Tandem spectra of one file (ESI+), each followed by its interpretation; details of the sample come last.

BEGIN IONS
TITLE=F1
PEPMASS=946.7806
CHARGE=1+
269.1439 44
287.2278 42
311.1718 42
313.2679 30
337.2012 32
339.2248 156
573.4503 26
599.4337 157
601.4578 867 C41H61O3+
623.4556 112 C39H61NO5+•
625.4456 999 C39H61O6+
627.4442 92
647.5041 199 C43H67O4+
649.5046 114 C42H67NO4+•
651.4423 25
673.5018 54
911.6700 55
929.6762 649
END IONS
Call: Likely formula C61H100O6 ([M+NH4]+, ion C61H104NO6+). Class: Glycerolipids. (p = 0.82). tR 26.8 min.

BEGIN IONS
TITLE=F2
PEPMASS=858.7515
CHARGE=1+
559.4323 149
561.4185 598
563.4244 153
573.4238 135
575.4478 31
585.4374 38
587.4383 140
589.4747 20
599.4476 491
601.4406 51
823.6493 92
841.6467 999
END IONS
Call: The ion is C54H100NO6+. This scan alone may not settle the call. Some main peaks are unassigned, so the spectrum may be mixed. tR 26.8 min.

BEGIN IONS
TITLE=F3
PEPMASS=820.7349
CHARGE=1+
521.4557 999 C33H61O4+
523.4426 29
547.4912 295 C32H67O6+
549.4554 676
575.4892 506 C36H65NO4+•
577.4813 66 C36H65O5+
603.5005 179
803.6980 171
END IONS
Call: Best ion formula, uncertain: C51H98NO6+. Class: Glycerolipids. (p = 0.86). tR 26.9 min.

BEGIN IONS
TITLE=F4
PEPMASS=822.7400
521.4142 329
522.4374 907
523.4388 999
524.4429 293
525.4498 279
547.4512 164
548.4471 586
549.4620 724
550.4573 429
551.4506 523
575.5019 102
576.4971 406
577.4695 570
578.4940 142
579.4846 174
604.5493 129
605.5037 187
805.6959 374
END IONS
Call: Best ion formula, uncertain: C51H98NO6+. The selected precursor is its M+2 isotope peak. tR 27.0 min.

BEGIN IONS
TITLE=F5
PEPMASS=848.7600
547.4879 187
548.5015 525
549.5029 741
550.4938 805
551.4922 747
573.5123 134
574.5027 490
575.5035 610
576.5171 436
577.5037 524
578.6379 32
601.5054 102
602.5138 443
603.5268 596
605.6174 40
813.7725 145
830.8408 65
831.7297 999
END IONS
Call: Best ion formula, uncertain: C53H100NO6+. The selected precursor is its M+2 isotope peak. (p = 0.82). tR 27.0 min.

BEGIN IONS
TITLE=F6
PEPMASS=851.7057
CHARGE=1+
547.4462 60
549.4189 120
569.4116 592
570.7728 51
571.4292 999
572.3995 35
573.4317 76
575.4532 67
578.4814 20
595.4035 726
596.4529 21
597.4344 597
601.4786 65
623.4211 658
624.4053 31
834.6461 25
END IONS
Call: The ion is C53H96NaO6+. This scan alone may not settle the call. tR 27.0 min.

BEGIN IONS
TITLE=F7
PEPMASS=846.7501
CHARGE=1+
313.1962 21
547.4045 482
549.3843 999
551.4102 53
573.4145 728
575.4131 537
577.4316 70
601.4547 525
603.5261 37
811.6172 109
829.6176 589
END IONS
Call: Best ion formula, uncertain: C53H100NO6+. Some main peaks are unassigned, so the spectrum may be mixed. tR 27.1 min.

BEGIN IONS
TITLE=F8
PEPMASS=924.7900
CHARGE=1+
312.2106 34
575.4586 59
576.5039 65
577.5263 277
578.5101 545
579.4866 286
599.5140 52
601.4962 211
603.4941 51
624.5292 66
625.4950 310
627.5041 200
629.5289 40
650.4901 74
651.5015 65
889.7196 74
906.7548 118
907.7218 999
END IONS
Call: The ion is C59H104NO6+. The selected precursor is its M+2 isotope peak. tR 27.2 min.

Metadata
Species: Homo sapiens
Instrument: LTQ Velos ETD
Method: LC-MS/MS lipidomics, positive mode
Clinical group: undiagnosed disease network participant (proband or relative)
Material: blood plasma
Data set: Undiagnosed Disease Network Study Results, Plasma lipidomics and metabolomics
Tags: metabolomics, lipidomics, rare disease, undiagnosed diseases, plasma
